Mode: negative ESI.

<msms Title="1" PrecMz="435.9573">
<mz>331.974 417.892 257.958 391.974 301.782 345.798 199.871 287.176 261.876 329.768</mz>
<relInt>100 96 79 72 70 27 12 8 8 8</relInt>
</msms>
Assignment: Reads as inorganic or metal-containing ion. Confidence 0.65. Observed at 18.0 min. Collision energy 35.

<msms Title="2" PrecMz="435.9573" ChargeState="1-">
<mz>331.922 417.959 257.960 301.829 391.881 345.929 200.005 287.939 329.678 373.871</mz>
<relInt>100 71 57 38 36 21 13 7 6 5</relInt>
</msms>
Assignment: Reads as inorganic or metal-containing ion. Confidence 0.65. Observed at 20.3 min. Collision energy 35.

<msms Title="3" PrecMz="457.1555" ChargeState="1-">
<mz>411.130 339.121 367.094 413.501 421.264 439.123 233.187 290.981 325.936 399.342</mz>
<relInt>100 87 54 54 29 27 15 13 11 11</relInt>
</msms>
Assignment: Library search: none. Tentative formulas, best first: C23H26FN4OS2-, score 0.10. Observed at 22.1 min. Collision energy 35.

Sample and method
Listed for the study as a whole: Petroselinum crispum, blank sample
MS platform: LTQ-FT (Thermo Fisher Scientific)
Run details: tissue: root; organism: Petroselinum crispum; treatment: cultivation shelf grown, 15N labeled; cultivar: Paramount
Title: LC-MS analysis of parsley
Repository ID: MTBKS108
